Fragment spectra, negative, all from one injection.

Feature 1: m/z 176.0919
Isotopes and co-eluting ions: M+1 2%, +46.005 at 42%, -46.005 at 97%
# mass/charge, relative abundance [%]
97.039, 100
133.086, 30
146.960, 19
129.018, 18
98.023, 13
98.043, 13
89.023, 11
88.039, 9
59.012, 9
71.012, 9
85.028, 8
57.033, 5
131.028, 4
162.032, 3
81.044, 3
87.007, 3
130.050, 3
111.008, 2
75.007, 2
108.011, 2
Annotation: Ion formula probably C7H14NO4-. Another ion of the same compound would help confirm this. Eluted at 1.6 min. CE 30.

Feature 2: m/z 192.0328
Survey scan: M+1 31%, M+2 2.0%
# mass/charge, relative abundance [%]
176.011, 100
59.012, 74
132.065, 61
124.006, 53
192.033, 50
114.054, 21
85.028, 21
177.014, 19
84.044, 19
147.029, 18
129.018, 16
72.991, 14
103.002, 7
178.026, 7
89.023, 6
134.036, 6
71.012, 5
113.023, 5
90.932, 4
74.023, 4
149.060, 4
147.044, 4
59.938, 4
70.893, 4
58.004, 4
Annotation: Fragments with one fitting formula: 103.002 C3H3O4-, 89.023 C3H5O3-, 72.991 C2HO3-, 71.012 C3H3O2-, 59.012 C2H3O2-. Eluted at 1.7 min. CE 30.

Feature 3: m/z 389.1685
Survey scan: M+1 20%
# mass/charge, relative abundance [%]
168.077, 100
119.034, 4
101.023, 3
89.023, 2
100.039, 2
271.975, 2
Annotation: Ranked ion formulas (unconfirmed): C20H25N2O6-, score 0.18. Eluted at 1.7 min. CE 30.

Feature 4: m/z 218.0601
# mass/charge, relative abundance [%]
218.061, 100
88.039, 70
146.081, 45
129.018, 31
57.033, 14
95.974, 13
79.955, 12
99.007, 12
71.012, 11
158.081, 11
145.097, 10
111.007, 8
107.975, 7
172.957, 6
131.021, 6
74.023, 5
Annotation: Ranked ion formulas (unconfirmed): C7H12N3O3S-, score 0.78. If right, neutral C7H13N3O3S, [M-H]-. If C7H12N3O3S-: fragment formulas: 158.081 C7H12NO3-, 146.081 C6H12NO3-, 111.007 C5H3O3-, 107.975 CH2NO3S-, 99.007 C4H3O3-, 88.039 C3H6NO2-, 74.023 C2H4NO2-, 71.012 C3H3O2-. Eluted at 1.8 min. CE 30.

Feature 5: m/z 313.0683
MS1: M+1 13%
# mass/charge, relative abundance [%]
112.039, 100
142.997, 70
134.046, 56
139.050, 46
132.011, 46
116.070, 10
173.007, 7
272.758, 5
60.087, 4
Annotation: Ranked ion formulas (unconfirmed): C13H17N2O3S2-, score 0.21; C11H14N4O5P-, score 0.21. Fragments with one fitting formula: 142.997 C5H3O5-, 116.070 C5H10NO2-. Eluted at 1.8 min. CE 30.

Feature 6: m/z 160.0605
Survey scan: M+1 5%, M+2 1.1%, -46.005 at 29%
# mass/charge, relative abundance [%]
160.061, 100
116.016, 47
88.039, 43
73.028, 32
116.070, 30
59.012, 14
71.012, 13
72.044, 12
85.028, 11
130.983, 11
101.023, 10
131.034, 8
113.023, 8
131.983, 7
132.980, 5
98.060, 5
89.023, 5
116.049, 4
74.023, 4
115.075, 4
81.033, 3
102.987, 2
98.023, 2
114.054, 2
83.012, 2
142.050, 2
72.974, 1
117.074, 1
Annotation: Composition C6H10NO4-; not identified further. Likely class: Carboxylic acids and derivatives. (p = 1.00). Eluted at 1.8 min. CE 30.
Assigned peaks: 59.012 C2H3O2- | 71.012 C3H3O2- (loss of C3H7NO2) | 72.044 C3H6NO- (loss of C3H4O3) | 73.028 C3H5O2- (loss of C3H5NO2) | 74.023 C2H4NO2- (loss of C4H6O2) | 81.033 C5H5O- (loss of CH5NO3) | 85.028 C4H5O2- (loss of C2H5NO2) | 88.039 C3H6NO2- (loss of C3H4O2) | 89.023 C3H5O3- (loss of C3H5NO) | 98.060 C5H8NO- (loss of CH2O3) | 101.023 C4H5O3- (loss of C2H5NO) | 113.023 C5H5O3- (loss of CH5NO) | 116.070 C5H10NO2- (loss of CO2) | 131.034 C5H7O4- (loss of CH3N) | 160.061 C6H10NO4- precursor

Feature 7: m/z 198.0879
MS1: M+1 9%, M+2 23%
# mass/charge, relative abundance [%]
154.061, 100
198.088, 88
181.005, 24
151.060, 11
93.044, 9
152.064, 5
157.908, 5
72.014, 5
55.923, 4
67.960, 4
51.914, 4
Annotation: Ranked ion formulas (unconfirmed): C8H12N3O3-, score 0.10. Eluted at 1.9 min. CE 30.

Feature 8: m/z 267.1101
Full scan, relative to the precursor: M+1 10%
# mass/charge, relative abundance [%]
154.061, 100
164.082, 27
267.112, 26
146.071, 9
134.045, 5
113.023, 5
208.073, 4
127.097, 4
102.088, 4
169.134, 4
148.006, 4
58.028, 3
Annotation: [M-H]- of C11H16N4O4; probably N-Acetyl-L-carnosine, CC(=O)NCCC(=O)NC(Cc1cnc[nH]1)C(=O)O or a near isomer. Likely class: Peptidomimetics. (p = 0.72). Eluted at 2.0 min. CE 30.
Structure candidates for C11H16N4O4 [M-H]-, most likely first: N-Acetyl-L-carnosine, CC(=O)NCCC(=O)NC(Cc1cnc[nH]1)C(=O)O: 0.21 | something else: 0.79
Assigned peaks: 113.023 C5H5O3- | 127.097 C5H11N4- | 134.045 C4H8NO4- | 146.071 C8H8N3- | 154.061 C6H8N3O2- | 164.082 C8H10N3O-

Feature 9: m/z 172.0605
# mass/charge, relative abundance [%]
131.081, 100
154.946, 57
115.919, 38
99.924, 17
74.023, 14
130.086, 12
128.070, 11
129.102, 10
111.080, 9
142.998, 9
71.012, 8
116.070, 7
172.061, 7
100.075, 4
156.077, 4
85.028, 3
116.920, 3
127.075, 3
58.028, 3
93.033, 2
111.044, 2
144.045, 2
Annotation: Ion formula probably C7H10NO4-. Possibly formed in the source. Some main peaks are unassigned, so the spectrum may be mixed. The spectrum may be mixed. Eluted at 2.0 min. CE 30.

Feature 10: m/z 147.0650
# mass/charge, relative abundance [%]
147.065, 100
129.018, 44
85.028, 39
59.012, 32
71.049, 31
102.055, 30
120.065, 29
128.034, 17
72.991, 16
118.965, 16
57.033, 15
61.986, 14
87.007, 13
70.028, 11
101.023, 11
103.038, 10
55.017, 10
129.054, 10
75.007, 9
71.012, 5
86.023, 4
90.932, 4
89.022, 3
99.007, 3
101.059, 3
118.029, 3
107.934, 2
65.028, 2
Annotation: Ion formula probably C6H11O4-. (p = 0.53) The spectrum may be mixed. Eluted at 2.0 min. CE 30.
Assigned peaks: 55.017 C3H3O- (loss of C3H8O3) | 57.033 C3H5O- (loss of C3H6O3) | 59.012 C2H3O2- (loss of C4H8O2) | 71.012 C3H3O2- (loss of C3H8O2) | 71.049 C4H7O- (loss of C2H4O3) | 72.991 C2HO3- (loss of C4H10O) | 75.007 C2H3O3- (loss of C4H8O) | 85.028 C4H5O2- (loss of C2H6O2) | 87.007 C3H3O3- (loss of C3H8O) | 89.022 C3H5O3- (loss of C3H6O) | 99.007 C4H3O3- (loss of C2H8O) | 101.023 C4H5O3- (loss of C2H6O) | 101.059 C5H9O2- (loss of CH2O2) | 103.038 C4H7O3- (loss of C2H4O) | 129.054 C6H9O3- (loss of H2O) | 147.065 C6H11O4- precursor

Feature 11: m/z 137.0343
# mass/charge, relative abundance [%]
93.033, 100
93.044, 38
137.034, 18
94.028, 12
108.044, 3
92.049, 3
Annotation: Ion formula probably C6H5N2O2-. The spectrum may be mixed. Eluted at 2.0 min. CE 30.

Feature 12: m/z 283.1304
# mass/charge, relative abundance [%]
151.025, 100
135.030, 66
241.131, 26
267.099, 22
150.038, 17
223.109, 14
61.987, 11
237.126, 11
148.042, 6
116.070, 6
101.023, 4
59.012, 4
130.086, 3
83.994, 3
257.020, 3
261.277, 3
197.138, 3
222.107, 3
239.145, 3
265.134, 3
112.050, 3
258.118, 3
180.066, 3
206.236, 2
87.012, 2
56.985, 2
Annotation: Ranked ion formulas (unconfirmed): C13H19N2O5-, score 0.56. If C13H19N2O5-: assigned ions: 267.099 C12H15N2O5-, 223.109 C11H15N2O3-, 150.038 C4H8NO5-, 135.030 C4H7O5-, 116.070 C5H10NO2-. The spectrum may be mixed. Eluted at 2.1 min. CE 30.

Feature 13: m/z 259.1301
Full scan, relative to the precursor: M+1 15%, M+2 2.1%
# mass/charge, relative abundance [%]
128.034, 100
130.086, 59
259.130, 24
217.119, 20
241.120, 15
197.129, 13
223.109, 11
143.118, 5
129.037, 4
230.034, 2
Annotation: Composition C11H19N2O5-; not identified further. Likely class: Carboxylic acids and derivatives. A better scan would help confirm this. (p = 0.98). Eluted at 2.1 min. CE 30.
Assigned peaks: 128.034 C5H6NO3- | 130.086 C6H12NO2- | 143.118 C7H15N2O- | 197.129 C10H17N2O2- (loss of CH2O3) | 217.119 C9H17N2O4- (loss of C2H2O) | 223.109 C11H15N2O3- (loss of 2 H2O) | 241.120 C11H17N2O4- (loss of H2O) | 259.130 C11H19N2O5- precursor

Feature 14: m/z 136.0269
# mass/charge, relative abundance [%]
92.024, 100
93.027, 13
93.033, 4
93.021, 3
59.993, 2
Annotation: Likely formula C4H3N5O ([M-H]-, ion C4H2N5O-). The spectrum may be mixed. Eluted at 2.1 min. CE 30.

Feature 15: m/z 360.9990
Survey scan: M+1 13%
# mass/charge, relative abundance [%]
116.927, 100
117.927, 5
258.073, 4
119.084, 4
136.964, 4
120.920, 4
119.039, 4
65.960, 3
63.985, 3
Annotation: Reads as inorganic or metal-containing ion. (p = 0.65). Eluted at 2.1 min. CE 30.

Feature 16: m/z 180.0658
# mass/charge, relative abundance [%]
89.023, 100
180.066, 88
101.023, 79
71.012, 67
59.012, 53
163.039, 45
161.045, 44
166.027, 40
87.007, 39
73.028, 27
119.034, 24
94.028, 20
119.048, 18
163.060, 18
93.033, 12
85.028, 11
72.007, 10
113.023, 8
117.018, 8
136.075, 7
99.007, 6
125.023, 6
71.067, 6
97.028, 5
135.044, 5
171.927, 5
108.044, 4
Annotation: Mass differences fit NH3 to 163.039. Fragments with one fitting formula: 87.007 C3H3O3-, 73.028 C3H5O2-, 72.007 C2H2NO2-, 71.012 C3H3O2-, 59.012 C2H3O2-. Eluted at 2.6 min. CE 30.

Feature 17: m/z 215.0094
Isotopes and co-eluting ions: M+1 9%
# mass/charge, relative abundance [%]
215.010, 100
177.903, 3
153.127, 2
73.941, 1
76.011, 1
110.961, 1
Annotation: Reads as inorganic or metal-containing ion. (p = 0.65). Eluted at 2.8 min. CE 30.

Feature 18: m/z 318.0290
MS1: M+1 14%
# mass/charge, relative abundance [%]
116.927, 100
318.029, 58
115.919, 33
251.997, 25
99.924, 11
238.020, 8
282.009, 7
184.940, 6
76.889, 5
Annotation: Reads as inorganic or metal-containing ion. (p = 0.80). Eluted at 2.9 min. CE 30.

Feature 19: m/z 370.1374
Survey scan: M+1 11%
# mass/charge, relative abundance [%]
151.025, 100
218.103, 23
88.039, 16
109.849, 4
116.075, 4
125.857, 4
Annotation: Ranked ion formulas (unconfirmed): C12H25N3O8P-, score 0.20. Fragments with one fitting formula: 88.039 C3H6NO2-. Eluted at 3.0 min. CE 30.

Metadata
Organism: Mus musculus
Instrument: Thermo Q Exactive Orbitrap
Treatment: sham surgery
Material: kidney
Method: negative mode
Time: day 21 after surgery
Strain: C57BL/6
Study: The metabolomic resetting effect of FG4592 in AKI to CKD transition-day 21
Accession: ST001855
